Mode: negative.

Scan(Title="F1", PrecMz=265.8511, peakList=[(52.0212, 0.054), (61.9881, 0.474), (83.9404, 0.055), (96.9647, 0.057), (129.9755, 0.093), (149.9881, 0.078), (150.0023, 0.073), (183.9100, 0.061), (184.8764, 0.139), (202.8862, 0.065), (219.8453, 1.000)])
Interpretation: Likely inorganic or metal-containing ion. RT 4.3 min. Energy setting: 35.

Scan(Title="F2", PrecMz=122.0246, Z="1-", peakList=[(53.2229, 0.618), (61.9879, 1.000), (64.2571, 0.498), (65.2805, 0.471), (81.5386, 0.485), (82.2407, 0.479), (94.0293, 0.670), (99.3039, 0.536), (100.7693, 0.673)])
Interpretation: Best ion formula, uncertain: C6H4NO2-. Much of the strong signal is not assigned to this ion. RT 4.3 min. Energy setting: 35.

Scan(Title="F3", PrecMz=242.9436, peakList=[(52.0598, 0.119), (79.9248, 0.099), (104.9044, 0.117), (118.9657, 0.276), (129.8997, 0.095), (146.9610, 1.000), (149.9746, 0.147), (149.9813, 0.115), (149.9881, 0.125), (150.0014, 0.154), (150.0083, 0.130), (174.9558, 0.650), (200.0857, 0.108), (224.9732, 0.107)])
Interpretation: Likely inorganic or metal-containing ion. RT 4.3 min. Energy setting: 35.

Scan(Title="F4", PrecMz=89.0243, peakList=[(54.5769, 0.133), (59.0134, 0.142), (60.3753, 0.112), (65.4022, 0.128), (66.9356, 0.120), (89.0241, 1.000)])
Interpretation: The ion is C3H5O3-. A better scan would help confirm this. RT 4.3 min. Energy setting: 35.

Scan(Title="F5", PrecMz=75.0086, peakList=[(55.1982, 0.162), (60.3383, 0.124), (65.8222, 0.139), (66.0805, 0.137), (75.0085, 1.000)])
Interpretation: The ion is C2H3O3-. A better scan would help confirm this. RT 4.3 min. Energy setting: 35.

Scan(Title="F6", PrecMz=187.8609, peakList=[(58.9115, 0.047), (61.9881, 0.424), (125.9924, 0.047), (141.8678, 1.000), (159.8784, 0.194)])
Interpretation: Likely inorganic or metal-containing ion. A better scan would help confirm this. RT 4.3 min. Energy setting: 35.

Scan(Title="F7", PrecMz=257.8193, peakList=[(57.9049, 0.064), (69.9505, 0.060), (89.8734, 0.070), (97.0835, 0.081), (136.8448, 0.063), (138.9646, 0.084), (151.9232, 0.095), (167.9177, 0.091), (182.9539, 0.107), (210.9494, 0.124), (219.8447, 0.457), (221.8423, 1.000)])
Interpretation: Likely inorganic or metal-containing ion. RT 4.4 min. Energy setting: 35.

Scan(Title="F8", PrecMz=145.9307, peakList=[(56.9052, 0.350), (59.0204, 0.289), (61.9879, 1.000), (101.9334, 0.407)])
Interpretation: Likely inorganic or metal-containing ion. RT 4.4 min. Energy setting: 35.

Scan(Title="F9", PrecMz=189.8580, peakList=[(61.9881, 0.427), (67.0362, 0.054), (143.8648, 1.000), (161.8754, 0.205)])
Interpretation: Likely inorganic or metal-containing ion. A better scan would help confirm this. RT 4.4 min. Energy setting: 35.

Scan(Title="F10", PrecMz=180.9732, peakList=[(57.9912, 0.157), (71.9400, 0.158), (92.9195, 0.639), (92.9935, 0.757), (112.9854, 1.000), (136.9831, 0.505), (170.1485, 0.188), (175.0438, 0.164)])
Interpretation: Likely inorganic or metal-containing ion. RT 4.4 min. Energy setting: 35.

Scan(Title="F11", PrecMz=112.9854, peakList=[(68.9955, 1.000, "CF3- loss of CO2"), (84.9903, 0.042, "CF3O- loss of CO")])
Interpretation: [M-H]- of C2HF3O2, probably Trifluoroacetic acid, O=C(O)C(F)(F)F. A better scan would help confirm this. RT 4.4 min. Energy setting: 35.
Structure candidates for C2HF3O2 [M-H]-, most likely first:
0.76 Trifluoroacetic acid, O=C(O)C(F)(F)F
0.24 not listed

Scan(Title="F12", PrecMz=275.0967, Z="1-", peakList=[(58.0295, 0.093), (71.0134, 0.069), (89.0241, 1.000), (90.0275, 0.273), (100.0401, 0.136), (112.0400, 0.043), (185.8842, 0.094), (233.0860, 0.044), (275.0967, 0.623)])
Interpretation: Ion C11H16NO7-, likely [M-H]- of C11H17NO7; structure open. The selected precursor is its M+1 isotope peak. RT 4.4 min. Energy setting: 35.

Scan(Title="F13", PrecMz=337.0891, Z="1-", peakList=[(61.9881, 1.000), (89.0242, 0.073, "C3H5O3-"), (274.0933, 0.121)])
Interpretation: Best ion formula, uncertain: C11H17N2O10-. RT 4.4 min. Energy setting: 35.

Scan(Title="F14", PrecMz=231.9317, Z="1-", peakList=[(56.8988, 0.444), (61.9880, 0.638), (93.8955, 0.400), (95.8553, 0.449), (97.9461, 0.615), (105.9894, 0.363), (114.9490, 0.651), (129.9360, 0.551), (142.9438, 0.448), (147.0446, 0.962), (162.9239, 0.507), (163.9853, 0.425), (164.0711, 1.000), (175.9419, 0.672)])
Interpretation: Likely inorganic or metal-containing ion. A better scan would help confirm this. RT 4.4 min. Energy setting: 35.

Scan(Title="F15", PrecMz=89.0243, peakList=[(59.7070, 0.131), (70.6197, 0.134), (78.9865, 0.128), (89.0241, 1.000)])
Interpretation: The ion is C3H5O3-. A better scan would help confirm this. RT 4.4 min. Energy setting: 35.

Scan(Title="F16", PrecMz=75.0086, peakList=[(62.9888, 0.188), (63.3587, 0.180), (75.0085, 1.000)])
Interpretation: The ion is C2H3O3-. A better scan would help confirm this. RT 4.4 min. Energy setting: 35.

Scan(Title="F17", PrecMz=310.0701, Z="1-", peakList=[(83.9090, 0.088), (89.0241, 0.547, "C3H5O3-"), (127.9437, 0.151), (128.9514, 0.082), (146.9607, 0.311), (174.9557, 0.294), (220.0063, 0.313), (274.0930, 1.000, "C11H16NO7- loss of HCl"), (282.0067, 0.121)])
Interpretation: Best ion formula, uncertain: C11H17ClNO7-. RT 4.4 min. Energy setting: 35.
Structure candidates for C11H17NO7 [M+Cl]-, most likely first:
0.45 CC(O)=NC1C2OCC(O2)C(O)C1OC(C)C(=O)O
0.55 not listed

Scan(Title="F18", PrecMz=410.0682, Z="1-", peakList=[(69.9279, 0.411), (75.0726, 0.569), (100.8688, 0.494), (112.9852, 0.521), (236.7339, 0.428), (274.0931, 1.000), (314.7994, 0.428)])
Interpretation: Likely inorganic or metal-containing ion. RT 4.5 min. Energy setting: 35.

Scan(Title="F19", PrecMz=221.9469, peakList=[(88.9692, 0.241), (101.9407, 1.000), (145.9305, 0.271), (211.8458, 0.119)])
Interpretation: Likely metal adduct ion. RT 4.5 min. Energy setting: 35.

Scan(Title="F20", PrecMz=134.0470, peakList=[(104.8739, 0.266), (107.0358, 0.649, "C4H3N4- loss of HCN"), (121.0950, 0.270), (134.0466, 1.000, "C5H4N5- (precursor)")])
Interpretation: Best ion formula, uncertain: C5H4N5-. RT 4.5 min. Energy setting: 35.
Structure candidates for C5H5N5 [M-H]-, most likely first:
0.34 Adenine, Nc1nc[nH]c2ncnc1-2
0.66 not listed

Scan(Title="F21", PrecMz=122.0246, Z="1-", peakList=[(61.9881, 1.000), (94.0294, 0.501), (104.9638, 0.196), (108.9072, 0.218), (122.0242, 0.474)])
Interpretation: Best ion formula, uncertain: C6H4NO2-. A better scan would help confirm this. Much of the strong signal is not assigned to this ion. RT 4.5 min. Energy setting: 35.

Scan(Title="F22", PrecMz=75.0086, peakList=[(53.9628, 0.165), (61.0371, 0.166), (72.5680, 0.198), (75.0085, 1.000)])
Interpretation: The ion is C2H3O3-. A better scan would help confirm this. RT 4.5 min. Energy setting: 35.

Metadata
Organism: Vibrio cholerae
Acquired on: Thermo Fusion Orbitrap
Run details: material: bacterial cells; strain: N16961 background; method: rp neg
Data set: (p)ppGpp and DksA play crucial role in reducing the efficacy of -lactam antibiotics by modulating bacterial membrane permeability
